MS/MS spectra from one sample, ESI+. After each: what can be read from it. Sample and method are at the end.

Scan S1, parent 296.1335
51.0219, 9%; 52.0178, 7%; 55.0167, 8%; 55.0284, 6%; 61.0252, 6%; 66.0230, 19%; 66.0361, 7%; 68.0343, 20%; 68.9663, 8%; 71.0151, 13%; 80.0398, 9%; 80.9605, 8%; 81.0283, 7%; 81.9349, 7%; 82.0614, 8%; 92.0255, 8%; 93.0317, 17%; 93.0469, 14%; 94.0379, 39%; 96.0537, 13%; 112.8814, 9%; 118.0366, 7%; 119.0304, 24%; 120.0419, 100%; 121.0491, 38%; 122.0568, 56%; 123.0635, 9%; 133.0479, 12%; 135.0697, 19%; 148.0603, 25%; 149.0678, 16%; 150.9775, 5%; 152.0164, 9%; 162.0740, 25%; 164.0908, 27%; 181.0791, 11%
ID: Likely N6,N6-Dimethyladenosine, CN(C)c1ncnc2c1ncn2C1OC(CO)C(O)C1O (C12H17N5O4, [M+H]+). (p = 0.74). Retention time: 0.8 min.
Fragment ions: 164.0908: C6H14NO4+ (C6H4N4 lost); 96.0537: C4H6N3+; 55.0284: C2H3N2+; 55.0167: C3H3O+; 52.0178: C3H2N+; 51.0219: C4H3+
Chance of each structure for C12H17N5O4 [M+H]+: 0.74 N6,N6-Dimethyladenosine, CN(C)c1ncnc2c1ncn2C1OC(CO)C(O)C1O; 0.26 none of these

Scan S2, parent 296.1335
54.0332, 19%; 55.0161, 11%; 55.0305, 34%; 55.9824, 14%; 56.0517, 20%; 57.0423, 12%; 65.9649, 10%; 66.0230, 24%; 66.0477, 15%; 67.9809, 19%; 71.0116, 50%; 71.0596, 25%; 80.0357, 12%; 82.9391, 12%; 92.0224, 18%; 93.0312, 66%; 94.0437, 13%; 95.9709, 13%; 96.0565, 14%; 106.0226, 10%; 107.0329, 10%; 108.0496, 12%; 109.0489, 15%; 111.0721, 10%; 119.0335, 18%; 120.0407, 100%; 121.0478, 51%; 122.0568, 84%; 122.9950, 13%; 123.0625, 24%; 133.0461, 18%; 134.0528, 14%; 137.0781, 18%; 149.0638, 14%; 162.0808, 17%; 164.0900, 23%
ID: Likely N6,N6-Dimethyladenosine, CN(C)c1ncnc2c1ncn2C1OC(CO)C(O)C1O (C12H17N5O4, [M+H]+). (p = 0.72). Retention time: 0.8 min.
Fragment ions: 107.0329: C3H7O4+ (C9H11N5 lost); 92.0224: C4H2N3+; 71.0596: C3H7N2+; 71.0116: C3H3O2+; 54.0332: C3H4N+
Chance of each structure for C12H17N5O4 [M+H]+: 0.72 N6,N6-Dimethyladenosine, CN(C)c1ncnc2c1ncn2C1OC(CO)C(O)C1O; 0.28 none of these

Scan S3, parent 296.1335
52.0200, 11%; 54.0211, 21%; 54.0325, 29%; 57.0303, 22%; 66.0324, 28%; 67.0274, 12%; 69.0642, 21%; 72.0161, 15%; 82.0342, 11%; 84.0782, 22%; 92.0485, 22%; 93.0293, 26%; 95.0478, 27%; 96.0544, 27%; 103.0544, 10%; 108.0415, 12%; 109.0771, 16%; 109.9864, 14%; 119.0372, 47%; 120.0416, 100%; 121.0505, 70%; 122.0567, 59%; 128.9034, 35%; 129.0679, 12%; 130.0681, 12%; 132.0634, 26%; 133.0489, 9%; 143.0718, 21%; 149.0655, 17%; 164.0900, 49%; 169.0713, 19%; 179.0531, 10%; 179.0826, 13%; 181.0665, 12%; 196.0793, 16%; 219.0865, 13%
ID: Likely N6,N6-Dimethyladenosine, CN(C)c1ncnc2c1ncn2C1OC(CO)C(O)C1O (C12H17N5O4, [M+H]+). (p = 0.77). Retention time: 0.8 min.
Fragment ions: 219.0865: C10H11N4O2+ (C2H7NO2 lost); 179.0826: C9H11N2O2+ (C3H7N3O2 lost); 169.0713: C6H9N4O2+ (C6H9NO2 lost); 109.9864: C4NO3+ (C8H18N4O lost); 109.0771: C6H9N2+ (C6H9N3O4 lost); 103.0544: C8H7+ (C4H11N5O4 lost); 96.0544: C4H6N3+; 95.0478: C6H7O+; 92.0485: C6H6N+; 67.0274: C3H3N2+; 66.0324: C4H4N+; 54.0325: C3H4N+
Chance of each structure for C12H17N5O4 [M+H]+: 0.77 N6,N6-Dimethyladenosine, CN(C)c1ncnc2c1ncn2C1OC(CO)C(O)C1O; 0.23 none of these

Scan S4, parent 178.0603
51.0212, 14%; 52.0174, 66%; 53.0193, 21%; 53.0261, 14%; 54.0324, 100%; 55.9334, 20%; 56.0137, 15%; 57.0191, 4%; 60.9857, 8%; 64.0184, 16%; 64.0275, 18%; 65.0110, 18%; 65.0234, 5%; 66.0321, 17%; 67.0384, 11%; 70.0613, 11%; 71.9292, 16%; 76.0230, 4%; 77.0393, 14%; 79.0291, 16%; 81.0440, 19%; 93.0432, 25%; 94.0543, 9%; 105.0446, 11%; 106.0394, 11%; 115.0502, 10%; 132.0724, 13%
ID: Ion C8H8N3O2+, likely [M+H]+ of C8H7N3O2; structure open. (p = 0.82). Retention time: 0.8 min.
Fragment ions: 106.0394: C5H4N3+ (C3H4O2 lost); 105.0446: C6H5N2+ (C2H3NO2 lost); 93.0432: C5H5N2+ (C3H3NO2 lost); 81.0440: C4H5N2+ (C4H3NO2 lost); 79.0291: C4H3N2+ (C4H5NO2 lost); 77.0393: C6H5+ (C2H3N3O2 lost); 66.0321: C4H4N+ (C4H4N2O2 lost); 64.0184: C4H2N+ (C4H6N2O2 lost); 56.0137: C2H2NO+ (C6H6N2O lost); 54.0324: C3H4N+ (C5H4N2O2 lost); 52.0174: C3H2N+ (C5H6N2O2 lost); 51.0212: C4H3+ (C4H5N3O2 lost)

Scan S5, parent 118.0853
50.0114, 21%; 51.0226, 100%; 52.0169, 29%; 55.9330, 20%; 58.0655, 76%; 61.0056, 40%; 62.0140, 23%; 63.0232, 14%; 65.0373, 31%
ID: Tentative composition C5H12NO2+. (p = 0.64). Retention time: 0.8 min.
Fragment ions: 65.0373: C5H5+ (2 H2O + NH3 lost); 58.0655: C3H8N+ (C2H4O2 lost); 52.0169: C3H2N+ (C2H10O2 lost); 51.0226: C4H3+ (CH9NO2 lost)

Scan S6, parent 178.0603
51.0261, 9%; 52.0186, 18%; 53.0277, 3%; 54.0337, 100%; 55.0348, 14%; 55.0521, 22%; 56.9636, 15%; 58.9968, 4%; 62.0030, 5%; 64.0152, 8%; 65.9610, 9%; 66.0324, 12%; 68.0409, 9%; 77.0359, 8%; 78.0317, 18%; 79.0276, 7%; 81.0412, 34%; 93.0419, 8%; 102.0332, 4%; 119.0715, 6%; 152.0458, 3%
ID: Tentative composition C8H8N3O2+. (p = 0.64). Retention time: 0.8 min.
Fragment ions: 102.0332: C7H4N+ (CH4N2O2 lost); 79.0276: C4H3N2+ (C4H5NO2 lost); 66.0324: C4H4N+ (C4H4N2O2 lost); 62.0030: C4N+ (C4H8N2O2 lost); 54.0337: C3H4N+ (C5H4N2O2 lost); 52.0186: C3H2N+ (C5H6N2O2 lost)

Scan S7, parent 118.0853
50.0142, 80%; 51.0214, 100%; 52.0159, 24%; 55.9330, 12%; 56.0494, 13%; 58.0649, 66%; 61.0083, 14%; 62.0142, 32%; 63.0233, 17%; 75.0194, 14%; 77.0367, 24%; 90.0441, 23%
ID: Tentative composition C5H12NO2+. (p = 0.67). Retention time: 0.9 min.
Fragment ions: 58.0649: C3H8N+ (C2H4O2 lost); 56.0494: C3H6N+ (C2H6O2 lost); 51.0214: C4H3+ (CH9NO2 lost)

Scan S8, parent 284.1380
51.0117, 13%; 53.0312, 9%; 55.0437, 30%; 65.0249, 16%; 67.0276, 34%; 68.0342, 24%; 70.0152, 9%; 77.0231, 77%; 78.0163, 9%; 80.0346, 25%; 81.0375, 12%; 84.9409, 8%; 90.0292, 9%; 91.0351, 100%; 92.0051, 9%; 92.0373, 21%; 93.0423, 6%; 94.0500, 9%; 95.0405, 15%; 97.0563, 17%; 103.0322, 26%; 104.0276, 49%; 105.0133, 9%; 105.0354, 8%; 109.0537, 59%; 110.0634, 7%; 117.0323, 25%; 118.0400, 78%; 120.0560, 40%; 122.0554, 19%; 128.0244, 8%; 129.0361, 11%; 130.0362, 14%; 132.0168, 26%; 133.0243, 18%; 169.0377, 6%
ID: The ion is C16H18N3O2+. This scan alone may not settle the call. Some main peaks are unassigned, so the spectrum may be mixed. Retention time: 0.9 min.

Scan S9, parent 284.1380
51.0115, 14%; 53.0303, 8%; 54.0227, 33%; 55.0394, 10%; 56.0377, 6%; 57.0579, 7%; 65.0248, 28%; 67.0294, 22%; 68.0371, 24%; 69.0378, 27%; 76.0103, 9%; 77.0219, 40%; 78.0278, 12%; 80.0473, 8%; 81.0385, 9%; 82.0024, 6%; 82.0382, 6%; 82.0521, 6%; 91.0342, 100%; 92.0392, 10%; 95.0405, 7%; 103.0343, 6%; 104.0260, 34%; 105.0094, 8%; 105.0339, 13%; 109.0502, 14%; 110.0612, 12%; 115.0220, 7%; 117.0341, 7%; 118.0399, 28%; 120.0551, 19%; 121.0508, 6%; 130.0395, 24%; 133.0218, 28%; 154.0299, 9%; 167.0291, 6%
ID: Ion C16H18N3O2+, likely [M+H]+ of C16H17N3O2; structure open. This scan alone may not settle the call. (p = 0.75). Retention time: 0.9 min.
Fragment ions: 130.0395: C7H4N3+ (C9H14O2 lost); 120.0551: C6H6N3+ (C10H12O2 lost); 118.0399: C6H4N3+ (C10H14O2 lost); 117.0341: C8H5O+ (C8H13N3O lost); 110.0612: C6H8NO+ (C10H10N2O lost); 105.0339: C7H5O+ (C9H13N3O lost); 82.0382: C3H4N3+; 67.0294: C3H3N2+

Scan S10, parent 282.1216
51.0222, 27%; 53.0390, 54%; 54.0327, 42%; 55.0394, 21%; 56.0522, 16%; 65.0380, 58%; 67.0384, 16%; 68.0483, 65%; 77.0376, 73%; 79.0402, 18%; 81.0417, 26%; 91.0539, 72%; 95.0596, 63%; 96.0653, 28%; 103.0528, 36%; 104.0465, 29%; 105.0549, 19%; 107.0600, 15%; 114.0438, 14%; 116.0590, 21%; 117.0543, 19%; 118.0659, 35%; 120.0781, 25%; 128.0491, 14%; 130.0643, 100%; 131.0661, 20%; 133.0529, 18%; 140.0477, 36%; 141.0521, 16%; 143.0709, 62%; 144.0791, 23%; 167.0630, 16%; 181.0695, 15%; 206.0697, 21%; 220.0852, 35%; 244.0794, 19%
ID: Ion C16H16N3O2+, likely [M+H]+ of C16H15N3O2; structure open. (p = 0.75). Retention time: 0.9 min.
Fragment ions: 220.0852: C14H10N3+ (C2H6O2 lost); 206.0697: C13H8N3+ (C3H8O2 lost); 144.0791: C10H10N+ (C6H6N2O2 lost); 140.0477: C10H6N+ (C6H10N2O2 lost); 130.0643: C9H8N+ (C7H8N2O2 lost); 128.0491: C9H6N+ (C7H10N2O2 lost); 118.0659: C8H8N+ (C8H8N2O2 lost); 107.0600: C6H7N2+ (C10H9NO2 lost); 103.0528: C8H7+ (C8H9N3O2 lost); 95.0596: C5H7N2+ (C11H9NO2 lost); 91.0539: C7H7+ (C9H9N3O2 lost); 77.0376: C6H5+; 68.0483: C4H6N+; 65.0380: C5H5+; 54.0327: C3H4N+; 53.0390: C4H5+; 51.0222: C4H3+

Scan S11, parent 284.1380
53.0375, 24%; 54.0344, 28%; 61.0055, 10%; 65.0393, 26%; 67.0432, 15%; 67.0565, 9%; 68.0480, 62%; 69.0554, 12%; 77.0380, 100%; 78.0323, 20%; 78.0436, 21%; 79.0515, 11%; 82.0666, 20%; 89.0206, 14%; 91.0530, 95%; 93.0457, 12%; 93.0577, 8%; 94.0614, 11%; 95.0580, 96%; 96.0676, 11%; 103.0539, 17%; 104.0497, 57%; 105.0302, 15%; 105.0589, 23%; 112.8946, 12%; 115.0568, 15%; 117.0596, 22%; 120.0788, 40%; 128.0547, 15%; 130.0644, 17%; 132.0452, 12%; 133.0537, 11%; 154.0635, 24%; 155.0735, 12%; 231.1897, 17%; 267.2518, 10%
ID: Ion C16H18N3O2+, likely [M+H]+ of C16H17N3O2; structure open. (p = 0.75). Retention time: 0.9 min.
Fragment ions: 154.0635: C11H8N+ (C5H10N2O2 lost); 132.0452: C8H6NO+ (C8H12N2O lost); 130.0644: C9H8N+ (C7H10N2O2 lost); 120.0788: C8H10N+ (C8H8N2O2 lost); 104.0497: C7H6N+ (C9H12N2O2 lost); 103.0539: C8H7+ (C8H11N3O2 lost); 93.0457: C5H5N2+ (C11H13NO2 lost); 91.0530: C7H7+ (C9H11N3O2 lost); 78.0323: C5H4N+; 77.0380: C6H5+; 68.0480: C4H6N+; 65.0393: C5H5+; 54.0344: C3H4N+; 53.0375: C4H5+

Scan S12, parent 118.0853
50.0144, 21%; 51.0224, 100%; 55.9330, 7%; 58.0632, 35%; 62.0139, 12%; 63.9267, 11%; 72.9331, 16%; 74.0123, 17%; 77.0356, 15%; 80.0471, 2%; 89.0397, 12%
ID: Tentative composition C5H12NO2+. This scan alone may not settle the call. (p = 0.90). Retention time: 0.9 min.
Fragment ions: 51.0224: C4H3+ (CH9NO2 lost)

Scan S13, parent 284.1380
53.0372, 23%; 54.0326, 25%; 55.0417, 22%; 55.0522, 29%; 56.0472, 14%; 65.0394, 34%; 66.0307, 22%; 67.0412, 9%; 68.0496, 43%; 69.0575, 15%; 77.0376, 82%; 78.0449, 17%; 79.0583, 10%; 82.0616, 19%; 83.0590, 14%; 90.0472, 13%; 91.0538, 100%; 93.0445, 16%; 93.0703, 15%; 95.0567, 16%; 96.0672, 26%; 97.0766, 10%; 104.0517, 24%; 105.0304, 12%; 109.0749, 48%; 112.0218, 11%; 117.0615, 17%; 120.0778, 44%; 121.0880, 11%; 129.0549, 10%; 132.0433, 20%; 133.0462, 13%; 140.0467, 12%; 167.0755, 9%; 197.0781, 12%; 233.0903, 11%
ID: Ion C16H18N3O2+, likely [M+H]+ of C16H17N3O2; structure open. This scan alone may not settle the call. (p = 0.77). Retention time: 0.9 min.
Fragment ions: 132.0433: C8H6NO+ (C8H12N2O lost); 120.0778: C3H10N3O2+ (C13H8 lost); 109.0749: C6H9N2+ (C10H9NO2 lost); 97.0766: C5H9N2+ (C11H9NO2 lost); 93.0703: C7H9+ (C9H9N3O2 lost); 93.0445: C5H5N2+ (C11H13NO2 lost); 91.0538: C7H7+ (C9H11N3O2 lost); 83.0590: C4H7N2+; 77.0376: C6H5+; 68.0496: C4H6N+; 65.0394: C5H5+; 54.0326: C3H4N+; 53.0372: C4H5+

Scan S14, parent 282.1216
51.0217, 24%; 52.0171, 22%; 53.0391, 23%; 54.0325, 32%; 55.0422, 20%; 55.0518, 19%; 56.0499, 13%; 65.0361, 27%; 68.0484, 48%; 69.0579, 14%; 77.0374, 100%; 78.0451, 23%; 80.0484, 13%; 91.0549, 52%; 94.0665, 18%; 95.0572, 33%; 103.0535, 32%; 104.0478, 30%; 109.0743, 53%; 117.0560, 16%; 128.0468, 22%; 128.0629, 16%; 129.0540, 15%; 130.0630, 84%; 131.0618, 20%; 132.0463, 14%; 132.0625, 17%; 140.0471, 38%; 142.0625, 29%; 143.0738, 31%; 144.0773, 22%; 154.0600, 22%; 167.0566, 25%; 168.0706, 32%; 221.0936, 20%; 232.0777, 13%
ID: Ion C16H16N3O2+, likely [M+H]+ of C16H15N3O2; structure open. This scan alone may not settle the call. (p = 0.75). Retention time: 0.9 min.
Fragment ions: 154.0600: C6H8N3O2+ (C10H8 lost); 144.0773: C5H10N3O2+ (C11H6 lost); 130.0630: C9H8N+ (C7H8N2O2 lost); 109.0743: C6H9N2+ (C10H7NO2 lost); 104.0478: C7H6N+ (C9H10N2O2 lost); 103.0535: C8H7+ (C8H9N3O2 lost); 94.0665: C6H8N+ (C10H8N2O2 lost); 91.0549: C7H7+ (C9H9N3O2 lost); 80.0484: C5H6N+; 77.0374: C6H5+; 68.0484: C4H6N+; 56.0499: C3H6N+; 54.0325: C3H4N+; 53.0391: C4H5+; 52.0171: C3H2N+; 51.0217: C4H3+

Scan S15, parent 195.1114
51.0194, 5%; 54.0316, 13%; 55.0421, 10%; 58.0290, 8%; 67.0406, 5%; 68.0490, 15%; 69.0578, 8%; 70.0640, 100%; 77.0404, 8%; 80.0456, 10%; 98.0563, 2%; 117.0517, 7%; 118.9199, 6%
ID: Tentatively O=C1C2CCCN2C(=O)C2CCCN12 or a related isomer (C10H14N2O2, [M+H]+). (p = 0.58). Retention time: 0.9 min.
Fragment ions: 70.0640: C4H8N+ (C6H7NO2 lost); 68.0490: C4H6N+ (C6H9NO2 lost); 58.0290: C2H4NO+ (C8H11NO lost)
Chance of each structure for C10H14N2O2 [M+H]+: 0.58 O=C1C2CCCN2C(=O)C2CCCN12; 0.04 C=CCC1NC(=O)C2CCCN2C1=O; 0.38 none of these

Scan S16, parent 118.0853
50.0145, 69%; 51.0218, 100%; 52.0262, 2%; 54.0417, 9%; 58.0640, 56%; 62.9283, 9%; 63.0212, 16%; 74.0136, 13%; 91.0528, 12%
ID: Tentative composition C5H12NO2+. Class: Carboxylic acids and derivatives. (p = 0.67). Retention time: 0.9 min.
Fragment ions: 58.0640: C3H8N+ (C2H4O2 lost); 51.0218: C4H3+ (CH9NO2 lost)

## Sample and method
Species: Antarctic bacteria
Instrument: Agilent QTOF
Medium: M2
Treatment: sodium nitroprusside (SNP)
Title: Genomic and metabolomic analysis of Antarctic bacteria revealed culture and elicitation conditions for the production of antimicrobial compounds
Keywords: Metabolome, Antarctic, Bacteria
